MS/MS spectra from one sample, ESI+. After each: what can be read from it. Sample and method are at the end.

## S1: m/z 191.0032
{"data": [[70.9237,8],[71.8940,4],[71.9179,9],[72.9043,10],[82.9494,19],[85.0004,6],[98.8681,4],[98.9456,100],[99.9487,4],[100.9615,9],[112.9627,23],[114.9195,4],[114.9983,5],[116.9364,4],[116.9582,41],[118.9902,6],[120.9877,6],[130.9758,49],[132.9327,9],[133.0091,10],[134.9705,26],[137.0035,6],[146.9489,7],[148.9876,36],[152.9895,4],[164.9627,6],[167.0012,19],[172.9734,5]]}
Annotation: Likely inorganic or metal-containing ion. Estimated probability 0.80. RT = 14 s

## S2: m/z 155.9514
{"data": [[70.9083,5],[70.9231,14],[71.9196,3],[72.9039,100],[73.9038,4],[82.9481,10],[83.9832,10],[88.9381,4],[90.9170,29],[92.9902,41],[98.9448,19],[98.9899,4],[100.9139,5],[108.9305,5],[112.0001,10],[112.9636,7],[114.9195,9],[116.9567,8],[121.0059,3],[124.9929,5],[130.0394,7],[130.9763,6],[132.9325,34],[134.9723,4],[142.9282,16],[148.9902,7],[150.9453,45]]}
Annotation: Likely inorganic or metal-containing ion. Estimated probability 0.80. RT = 15 s

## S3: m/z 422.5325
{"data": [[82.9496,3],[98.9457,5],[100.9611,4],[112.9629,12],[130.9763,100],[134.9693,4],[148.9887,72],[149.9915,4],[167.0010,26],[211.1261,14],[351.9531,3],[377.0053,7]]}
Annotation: Likely inorganic or metal-containing ion. Estimated probability 0.80. RT = 42 s

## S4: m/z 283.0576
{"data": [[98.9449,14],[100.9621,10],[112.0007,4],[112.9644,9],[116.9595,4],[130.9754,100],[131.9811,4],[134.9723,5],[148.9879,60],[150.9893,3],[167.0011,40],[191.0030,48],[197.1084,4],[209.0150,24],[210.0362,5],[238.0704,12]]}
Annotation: Likely inorganic or metal-containing ion. Estimated probability 0.80. RT = 50 s

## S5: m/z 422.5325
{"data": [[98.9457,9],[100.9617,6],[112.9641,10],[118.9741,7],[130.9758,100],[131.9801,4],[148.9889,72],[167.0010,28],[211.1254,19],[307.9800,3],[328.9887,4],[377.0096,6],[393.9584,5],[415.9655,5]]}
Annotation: Likely inorganic or metal-containing ion. Estimated probability 0.80. RT = 78 s

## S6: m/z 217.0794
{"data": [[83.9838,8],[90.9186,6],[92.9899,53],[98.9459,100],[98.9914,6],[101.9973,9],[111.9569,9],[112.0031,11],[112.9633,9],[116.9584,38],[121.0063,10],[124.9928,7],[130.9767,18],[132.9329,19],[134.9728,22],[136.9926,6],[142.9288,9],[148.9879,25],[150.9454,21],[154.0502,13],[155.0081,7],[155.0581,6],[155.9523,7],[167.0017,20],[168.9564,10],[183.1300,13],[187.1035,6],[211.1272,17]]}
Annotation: No annotation. RT = 89 s

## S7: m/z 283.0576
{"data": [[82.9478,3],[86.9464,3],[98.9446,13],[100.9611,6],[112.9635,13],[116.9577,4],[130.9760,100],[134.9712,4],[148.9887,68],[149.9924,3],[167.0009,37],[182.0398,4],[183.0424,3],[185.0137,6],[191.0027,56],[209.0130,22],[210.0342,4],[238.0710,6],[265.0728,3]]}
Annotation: Likely inorganic or metal-containing ion. Estimated probability 0.80. RT = 89 s

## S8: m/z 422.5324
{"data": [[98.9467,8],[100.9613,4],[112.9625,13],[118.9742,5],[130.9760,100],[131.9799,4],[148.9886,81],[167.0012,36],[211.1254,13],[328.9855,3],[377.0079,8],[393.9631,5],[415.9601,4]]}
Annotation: Likely inorganic or metal-containing ion. Estimated probability 0.80. RT = 116 s

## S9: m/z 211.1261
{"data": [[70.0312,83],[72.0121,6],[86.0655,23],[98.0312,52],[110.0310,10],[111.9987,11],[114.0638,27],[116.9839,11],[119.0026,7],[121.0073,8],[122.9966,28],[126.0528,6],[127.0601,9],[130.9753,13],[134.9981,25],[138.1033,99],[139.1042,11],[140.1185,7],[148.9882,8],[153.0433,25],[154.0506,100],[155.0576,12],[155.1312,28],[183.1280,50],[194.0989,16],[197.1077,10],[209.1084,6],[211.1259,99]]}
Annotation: Neutral losses: NH3 to 194.0989. RT = 146 s

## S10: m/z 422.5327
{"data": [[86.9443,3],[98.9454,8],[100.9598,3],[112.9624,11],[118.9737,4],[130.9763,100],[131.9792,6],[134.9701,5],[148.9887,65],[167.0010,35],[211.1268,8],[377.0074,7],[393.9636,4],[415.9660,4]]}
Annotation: Likely inorganic or metal-containing ion. Estimated probability 0.80. RT = 150 s

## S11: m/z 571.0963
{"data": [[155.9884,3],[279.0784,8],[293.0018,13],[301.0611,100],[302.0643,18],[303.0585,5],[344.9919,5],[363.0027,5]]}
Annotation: Unassigned. RT = 156 s

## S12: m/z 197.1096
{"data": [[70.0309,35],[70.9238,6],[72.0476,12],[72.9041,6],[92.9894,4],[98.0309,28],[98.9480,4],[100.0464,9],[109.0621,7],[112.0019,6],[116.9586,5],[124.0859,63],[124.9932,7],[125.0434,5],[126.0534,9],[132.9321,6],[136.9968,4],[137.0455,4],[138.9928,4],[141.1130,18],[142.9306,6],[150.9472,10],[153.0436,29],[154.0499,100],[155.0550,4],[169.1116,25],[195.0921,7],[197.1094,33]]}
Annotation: Not annotated. RT = 163 s

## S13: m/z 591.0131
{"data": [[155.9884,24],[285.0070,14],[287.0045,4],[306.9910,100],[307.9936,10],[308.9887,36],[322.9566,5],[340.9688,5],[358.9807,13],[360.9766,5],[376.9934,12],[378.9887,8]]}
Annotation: Not annotated. RT = 170 s

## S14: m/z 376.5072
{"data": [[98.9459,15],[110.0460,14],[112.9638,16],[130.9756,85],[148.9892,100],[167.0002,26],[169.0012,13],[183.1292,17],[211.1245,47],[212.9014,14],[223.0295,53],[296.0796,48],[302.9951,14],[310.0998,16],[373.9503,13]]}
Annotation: Likely inorganic or metal-containing ion. This scan alone may not settle the call. Estimated probability 0.78. RT = 179 s

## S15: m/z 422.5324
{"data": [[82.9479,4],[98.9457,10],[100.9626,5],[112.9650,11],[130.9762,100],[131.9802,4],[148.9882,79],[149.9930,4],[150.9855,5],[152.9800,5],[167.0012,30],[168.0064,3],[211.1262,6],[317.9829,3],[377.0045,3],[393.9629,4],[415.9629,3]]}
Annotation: Likely inorganic or metal-containing ion. Estimated probability 0.80. RT = 188 s

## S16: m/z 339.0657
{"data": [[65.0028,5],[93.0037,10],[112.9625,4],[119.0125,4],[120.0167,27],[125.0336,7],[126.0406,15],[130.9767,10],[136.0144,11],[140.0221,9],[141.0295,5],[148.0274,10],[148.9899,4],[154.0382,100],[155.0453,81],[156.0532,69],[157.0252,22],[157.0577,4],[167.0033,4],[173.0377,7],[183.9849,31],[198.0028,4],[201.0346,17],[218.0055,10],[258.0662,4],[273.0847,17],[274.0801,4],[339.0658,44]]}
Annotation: Unassigned. RT = 198 s

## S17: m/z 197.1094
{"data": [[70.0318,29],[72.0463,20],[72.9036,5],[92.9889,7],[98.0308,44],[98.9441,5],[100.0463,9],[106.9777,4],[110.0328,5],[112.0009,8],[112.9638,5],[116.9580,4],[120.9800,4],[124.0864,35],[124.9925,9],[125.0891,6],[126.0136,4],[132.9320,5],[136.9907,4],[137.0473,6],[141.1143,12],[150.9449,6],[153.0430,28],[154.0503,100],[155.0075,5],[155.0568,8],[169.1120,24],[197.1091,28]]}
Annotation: Not annotated. RT = 210 s

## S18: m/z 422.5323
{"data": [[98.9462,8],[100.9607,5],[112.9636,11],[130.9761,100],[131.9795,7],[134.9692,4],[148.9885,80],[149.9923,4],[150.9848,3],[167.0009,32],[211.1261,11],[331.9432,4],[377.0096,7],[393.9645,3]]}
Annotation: Likely inorganic or metal-containing ion. Estimated probability 0.80. RT = 225 s

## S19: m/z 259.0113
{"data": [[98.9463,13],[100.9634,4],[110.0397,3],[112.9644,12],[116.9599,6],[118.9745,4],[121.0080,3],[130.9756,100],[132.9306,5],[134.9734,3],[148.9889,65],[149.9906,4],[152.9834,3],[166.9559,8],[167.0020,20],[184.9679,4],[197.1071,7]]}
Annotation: Likely inorganic or metal-containing ion. This scan alone may not settle the call. Estimated probability 0.74. RT = 240 s

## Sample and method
Instrument: impact HD
Run type: pooled QC
Study: Human Skin Microbiome Isolates
